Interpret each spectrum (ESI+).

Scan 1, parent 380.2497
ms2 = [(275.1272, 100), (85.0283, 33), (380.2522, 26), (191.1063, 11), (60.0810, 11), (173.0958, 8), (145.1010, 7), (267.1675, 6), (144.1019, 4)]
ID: Low-mass fragments fit 145.1010 C11H13+, 85.0283 C4H5O2+, 60.0810 C3H10N+. RT = 10.5 min

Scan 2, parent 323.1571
ms2 = [(323.1569, 100, "C14H24N2NaO5+ precursor"), (226.1048, 34, "C9H17NNaO4+ (C5H7NO lost)"), (138.0523, 10, "C5H9NNaO2+"), (130.0499, 2, "C5H8NO3+"), (215.9664, 2), (120.0813, 1), (86.0962, 1), (136.0756, 1)]
ID: C14H24N2NaO5+; most likely C14H24N2O5 as [M+Na]+. No structure assigned. Class: Carboxylic acids and derivatives. RT = 10.3 min

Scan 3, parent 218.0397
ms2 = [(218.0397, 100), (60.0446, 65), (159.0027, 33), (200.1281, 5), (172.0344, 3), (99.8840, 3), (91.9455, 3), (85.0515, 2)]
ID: Tentative formulas, best first: C9H13ClNOS+ (score 0.14, explains 61%); C8H13NO2PS+ (score 0.09, explains 69%). Low-mass fragments fit 60.0446 C2H6NO+. RT = 10.3 min

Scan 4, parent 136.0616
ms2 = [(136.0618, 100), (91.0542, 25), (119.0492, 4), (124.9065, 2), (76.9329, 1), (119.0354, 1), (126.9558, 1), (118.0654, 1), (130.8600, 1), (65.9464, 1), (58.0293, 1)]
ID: Composition C5H6N5+; not identified further. RT = 10.3 min

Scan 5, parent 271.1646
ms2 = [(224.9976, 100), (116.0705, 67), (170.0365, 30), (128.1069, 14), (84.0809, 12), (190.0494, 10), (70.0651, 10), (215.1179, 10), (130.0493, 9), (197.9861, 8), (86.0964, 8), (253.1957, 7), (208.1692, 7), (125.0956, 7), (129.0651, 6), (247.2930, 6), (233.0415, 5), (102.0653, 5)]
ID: Best ion formula, uncertain: C13H23N2O4+. A better scan would help confirm this. RT = 10.3 min

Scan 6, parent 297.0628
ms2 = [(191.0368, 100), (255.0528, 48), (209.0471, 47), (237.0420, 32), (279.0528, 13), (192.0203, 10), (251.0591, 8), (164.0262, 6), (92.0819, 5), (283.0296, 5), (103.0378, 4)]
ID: Tentative formulas, best first: C13H14ClN2O4+ (score 0.73, explains 80%); C12H14N2O5P+ (score 0.25, explains 80%). Top candidate: [M+H]+ of C13H13ClN2O4. Assuming C13H14ClN2O4+: peaks explained: 279.0528 C13H12ClN2O3+, 255.0528 C11H12ClN2O3+, 237.0420 C11H10ClN2O2+, 209.0471 C10H10ClN2O+, 192.0203 C10H7ClNO+, 191.0368 C10H8ClN2+, 164.0262 C9H7ClN+. Precursor loses H2O to 279.0528, C2H2O to 255.0528, C2H4O2 to 237.0420. RT = 10.4 min

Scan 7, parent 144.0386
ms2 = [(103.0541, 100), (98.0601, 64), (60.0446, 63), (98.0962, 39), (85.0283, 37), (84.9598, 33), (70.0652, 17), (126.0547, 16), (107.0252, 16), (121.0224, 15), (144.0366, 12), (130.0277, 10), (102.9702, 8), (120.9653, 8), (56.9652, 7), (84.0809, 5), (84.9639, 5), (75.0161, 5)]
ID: Low-mass fragments fit 60.0446 C2H6NO+. RT = 10.5 min

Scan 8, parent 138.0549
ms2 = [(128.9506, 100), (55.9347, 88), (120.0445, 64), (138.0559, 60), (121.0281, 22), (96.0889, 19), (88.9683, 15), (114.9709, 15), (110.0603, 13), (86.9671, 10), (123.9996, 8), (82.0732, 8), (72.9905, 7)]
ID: Composition C7H8NO2+; not identified further. Much of the strong signal is not assigned to this ion. RT = 10.4 min

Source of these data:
Organism: Homo sapiens
Preparation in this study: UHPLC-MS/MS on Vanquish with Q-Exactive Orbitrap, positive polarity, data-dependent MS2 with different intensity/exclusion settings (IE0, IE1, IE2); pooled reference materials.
Sample metadata: material: vaginal fluid; method: LC-MS/MS positive, data-dependent MS2 setting IE2
Project: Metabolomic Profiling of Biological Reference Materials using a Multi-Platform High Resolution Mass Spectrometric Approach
Keywords: Metabolomics, Biofluid
